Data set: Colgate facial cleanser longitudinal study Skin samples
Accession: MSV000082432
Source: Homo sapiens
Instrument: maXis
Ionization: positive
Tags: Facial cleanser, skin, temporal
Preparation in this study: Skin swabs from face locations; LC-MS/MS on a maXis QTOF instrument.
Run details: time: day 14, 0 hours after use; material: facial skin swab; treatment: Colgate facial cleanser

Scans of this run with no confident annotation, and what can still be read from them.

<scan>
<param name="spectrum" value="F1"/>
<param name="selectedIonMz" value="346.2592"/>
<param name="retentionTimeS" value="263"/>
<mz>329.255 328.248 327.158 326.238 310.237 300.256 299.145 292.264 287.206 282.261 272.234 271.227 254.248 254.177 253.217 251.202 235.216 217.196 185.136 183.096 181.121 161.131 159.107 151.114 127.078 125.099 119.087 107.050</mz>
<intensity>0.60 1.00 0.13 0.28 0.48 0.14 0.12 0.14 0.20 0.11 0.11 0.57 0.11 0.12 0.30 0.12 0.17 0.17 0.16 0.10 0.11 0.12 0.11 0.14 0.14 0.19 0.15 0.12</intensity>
<ion>"" "C18H34NO4+ (loss of H2O)" "" "" "C18H32NO3+ (loss of 2 H2O)" "" "" "" "" "" "" "C16H31O3+ (loss of C2H5NO2)" "C16H32NO+ (loss of C2H4O4)" "" "C16H29O2+ (loss of C2H7NO3)" "C16H27O2+ (loss of C2H9NO3)" "" "C16H25+" "" "" "C11H17O2+" "" "" "" "" "" "" "C7H7O+"</ion>
</scan>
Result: Best ion formula, uncertain: C18H36NO5+. Estimated probability 0.82.

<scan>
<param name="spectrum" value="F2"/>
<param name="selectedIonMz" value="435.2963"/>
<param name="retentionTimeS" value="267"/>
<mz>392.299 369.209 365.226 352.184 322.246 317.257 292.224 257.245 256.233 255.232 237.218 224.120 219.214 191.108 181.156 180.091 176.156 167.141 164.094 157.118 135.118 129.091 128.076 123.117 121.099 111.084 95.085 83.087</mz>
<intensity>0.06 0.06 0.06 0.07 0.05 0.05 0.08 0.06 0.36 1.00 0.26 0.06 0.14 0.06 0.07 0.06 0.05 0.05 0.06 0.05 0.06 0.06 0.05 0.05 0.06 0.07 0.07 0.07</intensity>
<ion>"" "" "" "" "" "" "" "" "" "C16H31O2+" "" "" "" "" "" "" "" "" "" "" "C10H15+" "C7H13O2+" "" "C9H15+" "" "" "C7H11+" ""</ion>
</scan>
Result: Best ion formula, uncertain: C22H43O8+. This scan alone may not settle the call. Estimated probability 0.71.
Ranked candidates for C22H42O8 [M+H]+: 16-(beta-glucopyranosyloxy)hexadecanoic acid, O=C(O)CCCCCCCCCCCCCCCOC1OC(CO)C(O)C(O)C1O: 0.13 | something else: 0.87

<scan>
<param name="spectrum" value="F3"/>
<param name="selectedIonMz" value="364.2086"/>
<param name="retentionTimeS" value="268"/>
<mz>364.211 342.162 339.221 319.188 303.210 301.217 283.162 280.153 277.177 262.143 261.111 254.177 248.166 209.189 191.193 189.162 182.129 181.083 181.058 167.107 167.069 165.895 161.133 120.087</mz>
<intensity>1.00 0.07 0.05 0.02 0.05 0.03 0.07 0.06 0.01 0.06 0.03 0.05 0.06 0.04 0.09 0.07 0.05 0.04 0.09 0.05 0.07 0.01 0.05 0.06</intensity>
<ion>"precursor" "" "" "C17H28NaO4+ (loss of CH3NO)" "" "" "" "" "C15H26NaO3+ (loss of C3H5NO2)" "C15H20NO3+" "C13H18NaO4+" "" "C15H22NO2+" "" "" "" "" "C8H14NaO3+" "" "C10H15O2+" "" "" "C12H17+" ""</ion>
</scan>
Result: Ion C18H31NNaO5+, likely [M+Na]+ of C18H31NO5; structure open. This ion alone may not settle the call. Estimated probability 0.83.

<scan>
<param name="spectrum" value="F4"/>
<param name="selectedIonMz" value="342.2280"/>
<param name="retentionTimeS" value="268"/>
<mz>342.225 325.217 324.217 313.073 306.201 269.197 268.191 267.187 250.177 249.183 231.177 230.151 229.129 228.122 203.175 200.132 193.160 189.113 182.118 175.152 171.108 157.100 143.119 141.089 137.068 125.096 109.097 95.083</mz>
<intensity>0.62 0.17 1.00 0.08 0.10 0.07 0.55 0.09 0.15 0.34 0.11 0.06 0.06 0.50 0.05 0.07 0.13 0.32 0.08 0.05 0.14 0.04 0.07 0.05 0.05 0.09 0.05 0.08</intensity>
<ion>"precursor" "" "C18H30NO4+ (loss of H2O)" "" "" "" "C15H26NO3+ (loss of C3H6O2)" "" "" "C16H25O2+ (loss of C2H7NO3)" "" "" "" "C11H18NO4+" "" "" "C13H21O+" "C9H17O4+" "C10H16NO2+" "" "" "C12H13+" "" "" "" "C8H13O+" "" ""</ion>
</scan>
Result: Ion C18H32NO5+, likely [M+H]+ of C18H31NO5; structure open. Estimated probability 0.86.

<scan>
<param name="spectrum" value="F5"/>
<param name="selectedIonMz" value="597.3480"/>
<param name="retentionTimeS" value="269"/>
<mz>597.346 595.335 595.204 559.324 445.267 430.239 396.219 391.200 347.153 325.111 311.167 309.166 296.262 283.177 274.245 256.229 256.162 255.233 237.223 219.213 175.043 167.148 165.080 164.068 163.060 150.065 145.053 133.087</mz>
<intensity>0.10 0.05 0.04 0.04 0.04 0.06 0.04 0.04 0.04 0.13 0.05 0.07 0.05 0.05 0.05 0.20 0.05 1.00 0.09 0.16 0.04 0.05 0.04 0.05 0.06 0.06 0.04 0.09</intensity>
<ion>"precursor" "" "" "" "" "" "" "" "" "C12H21O10+" "C13H27O8+" "C24H21+" "" "C12H27O7+" "" "" "" "C16H31O2+" "" "" "" "" "" "" "C6H11O5+" "" "" "C6H13O3+"</ion>
</scan>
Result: Best ion formula, uncertain: C28H53O13+. Estimated probability 0.82.
Ranked candidates for C28H52O13 [M+H]+: CC(CCCCCCCCCCCCCC(=O)O)OC1OC(CO)C(O)C(O)C1OC1OC(CO)C(O)C(O)C1O: 0.08 | O=C(O)CCCCCCCCCCCCCCCOC1OC(CO)C(O)C(O)C1OC1OC(CO)C(O)C(O)C1O: 0.06 | COC(=O)CCCCCCCCCCCCCCOC1OC(CO)C(OC2OC(CO)C(O)C(O)C2O)C(O)C1O: 0.04 | COC(=O)CCCCCCCCCCCCCCOC1OC(COC2OC(CO)C(O)C(O)C2O)C(O)C(O)C1O: 0.04 | CCCCCCCC(O)C(CCCCCC)C(=O)OCC1OC(OC2OC(CO)C(O)C(O)C2O)C(O)C(O)C1O: 0.04 | something else: 0.74

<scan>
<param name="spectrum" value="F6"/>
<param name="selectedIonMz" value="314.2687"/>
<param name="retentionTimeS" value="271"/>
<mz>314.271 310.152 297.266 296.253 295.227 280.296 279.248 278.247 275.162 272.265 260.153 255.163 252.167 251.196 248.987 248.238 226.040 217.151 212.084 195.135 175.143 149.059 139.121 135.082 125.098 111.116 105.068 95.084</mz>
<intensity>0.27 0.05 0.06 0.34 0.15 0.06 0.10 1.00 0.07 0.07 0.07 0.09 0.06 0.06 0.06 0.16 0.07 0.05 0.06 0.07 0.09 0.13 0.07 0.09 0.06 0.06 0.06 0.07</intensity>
<ion>"precursor" "" "" "" "" "" "" "C18H32NO+ (loss of 2 H2O)" "" "" "" "" "" "" "" "C17H30N+ (loss of CH6O3)" "" "" "" "" "" "" "" "" "" "C8H15+" "" "C7H11+"</ion>
</scan>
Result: Ion C18H36NO3+, likely [M+H]+ of C18H35NO3; structure open. Estimated probability 0.83.

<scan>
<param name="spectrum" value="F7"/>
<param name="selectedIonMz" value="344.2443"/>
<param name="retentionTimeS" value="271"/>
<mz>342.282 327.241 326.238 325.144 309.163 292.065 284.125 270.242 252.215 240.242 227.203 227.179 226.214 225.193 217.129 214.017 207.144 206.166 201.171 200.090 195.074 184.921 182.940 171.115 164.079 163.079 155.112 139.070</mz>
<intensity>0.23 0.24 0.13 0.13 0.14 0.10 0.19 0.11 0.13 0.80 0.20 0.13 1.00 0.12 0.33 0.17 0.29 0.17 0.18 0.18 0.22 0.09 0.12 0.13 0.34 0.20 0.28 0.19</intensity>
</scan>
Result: Best ion formula, uncertain: C18H34NO5+. This scan alone may not settle the call.

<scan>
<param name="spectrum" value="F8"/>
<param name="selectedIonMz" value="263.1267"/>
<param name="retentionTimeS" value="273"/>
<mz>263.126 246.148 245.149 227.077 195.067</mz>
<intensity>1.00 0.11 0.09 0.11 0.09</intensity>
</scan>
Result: Best ion formula, uncertain: C15H19O4+.

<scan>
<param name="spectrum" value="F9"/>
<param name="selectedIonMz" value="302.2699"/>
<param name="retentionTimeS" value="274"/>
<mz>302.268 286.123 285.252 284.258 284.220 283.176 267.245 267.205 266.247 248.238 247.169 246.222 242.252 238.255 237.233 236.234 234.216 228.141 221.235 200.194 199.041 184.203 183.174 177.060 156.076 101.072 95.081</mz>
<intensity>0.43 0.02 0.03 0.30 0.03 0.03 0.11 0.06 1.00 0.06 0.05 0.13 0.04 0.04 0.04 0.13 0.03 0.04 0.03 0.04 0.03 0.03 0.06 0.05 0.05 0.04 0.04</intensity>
<ion>"precursor" "" "" "C17H34NO2+ (loss of H2O)" "" "" "" "" "C17H32NO+ (loss of 2 H2O)" "C17H30N+ (loss of 3 H2O)" "" "" "" "" "" "" "" "" "" "" "" "" "C12H23O+" "" "" "" ""</ion>
</scan>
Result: Best ion formula, uncertain: C17H36NO3+. This scan alone may not settle the call. Estimated probability 0.83.

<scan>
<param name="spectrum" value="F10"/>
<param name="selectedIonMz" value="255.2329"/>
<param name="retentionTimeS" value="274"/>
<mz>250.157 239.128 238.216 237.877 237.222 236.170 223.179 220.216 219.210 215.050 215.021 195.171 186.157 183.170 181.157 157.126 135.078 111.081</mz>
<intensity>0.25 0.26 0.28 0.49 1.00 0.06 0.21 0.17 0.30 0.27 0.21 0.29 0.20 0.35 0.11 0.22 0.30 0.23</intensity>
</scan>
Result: Ion C16H31O2+, likely [M+H]+ of C16H30O2; structure open. Much of the strong signal is not assigned to this ion.

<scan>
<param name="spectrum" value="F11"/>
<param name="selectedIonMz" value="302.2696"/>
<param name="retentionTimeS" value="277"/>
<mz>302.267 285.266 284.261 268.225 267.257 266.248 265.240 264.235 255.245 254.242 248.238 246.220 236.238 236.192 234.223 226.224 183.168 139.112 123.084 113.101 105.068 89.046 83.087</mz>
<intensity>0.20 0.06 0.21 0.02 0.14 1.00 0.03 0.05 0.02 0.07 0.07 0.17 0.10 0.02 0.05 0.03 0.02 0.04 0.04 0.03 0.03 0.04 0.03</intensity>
<ion>"precursor" "" "" "" "" "C17H32NO+ (loss of 2 H2O)" "" "" "" "" "C17H30N+ (loss of 3 H2O)" "" "C16H30N+ (loss of CH6O3)" "" "C16H28N+ (loss of CH8O3)" "" "" "" "" "" "" "" ""</ion>
</scan>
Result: Tentatively the lipid SPB 17:1;O3 (C17H35NO3, [M+H]+). Estimated probability 0.63.

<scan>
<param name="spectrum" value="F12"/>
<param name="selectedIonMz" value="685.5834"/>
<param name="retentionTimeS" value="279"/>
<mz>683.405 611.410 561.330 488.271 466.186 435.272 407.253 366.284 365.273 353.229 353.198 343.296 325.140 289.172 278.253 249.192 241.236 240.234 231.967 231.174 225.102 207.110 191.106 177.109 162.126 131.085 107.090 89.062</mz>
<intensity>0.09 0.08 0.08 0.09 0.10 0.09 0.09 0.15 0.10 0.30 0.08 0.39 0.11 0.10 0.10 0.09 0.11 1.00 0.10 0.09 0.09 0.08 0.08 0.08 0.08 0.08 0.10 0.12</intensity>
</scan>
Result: The ion is C38H77N4O6+. This scan alone may not settle the call.

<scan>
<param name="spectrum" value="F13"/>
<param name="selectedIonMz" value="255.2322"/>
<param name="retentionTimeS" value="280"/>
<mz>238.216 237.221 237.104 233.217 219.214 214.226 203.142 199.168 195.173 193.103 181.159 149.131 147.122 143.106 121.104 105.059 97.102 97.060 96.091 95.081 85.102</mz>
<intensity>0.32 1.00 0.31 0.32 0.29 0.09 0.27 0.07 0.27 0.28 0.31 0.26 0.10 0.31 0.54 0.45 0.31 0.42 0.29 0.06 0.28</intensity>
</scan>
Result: Ion C16H31O2+, likely [M+H]+ of C16H30O2; structure open.

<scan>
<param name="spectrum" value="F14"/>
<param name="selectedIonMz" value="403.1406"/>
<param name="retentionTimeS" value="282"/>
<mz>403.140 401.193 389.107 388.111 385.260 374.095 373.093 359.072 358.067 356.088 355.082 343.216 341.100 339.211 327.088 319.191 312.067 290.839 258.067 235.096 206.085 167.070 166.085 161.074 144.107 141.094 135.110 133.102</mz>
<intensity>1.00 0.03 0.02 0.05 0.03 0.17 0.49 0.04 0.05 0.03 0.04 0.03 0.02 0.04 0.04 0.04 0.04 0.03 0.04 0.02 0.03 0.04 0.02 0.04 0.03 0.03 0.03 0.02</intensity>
<ion>"precursor" "" "" "" "" "" "C19H17O8+ (loss of C2H6)" "" "" "" "C19H15O7+ (loss of C2H8O)" "" "C19H17O6+ (loss of C2H6O2)" "" "C18H15O6+ (loss of C3H8O2)" "" "" "" "" "C13H15O4+" "" "C9H11O3+" "" "" "" "" "" "C10H13+"</ion>
</scan>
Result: Ion C21H23O8+, likely [M+H]+ of C21H22O8; structure open. Likely class: Flavonoids. Estimated probability 0.87.

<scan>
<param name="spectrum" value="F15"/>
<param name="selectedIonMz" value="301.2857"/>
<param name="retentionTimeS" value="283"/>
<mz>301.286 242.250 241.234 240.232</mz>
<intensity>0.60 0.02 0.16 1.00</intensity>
<ion>"precursor" "" "" "C15H30NO+ (loss of C2H7NO)"</ion>
</scan>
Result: Ion C17H37N2O2+, likely [M+H]+ of C17H36N2O2; structure open. This scan alone may not settle the call. Estimated probability 0.88.
Ranked candidates for C17H36N2O2 [M+H]+: lauramidopropyl dimethylamine oxide, CCCCCCCCCCCC(=O)NCCC[N+](C)(C)[O-]: 0.40 | something else: 0.60
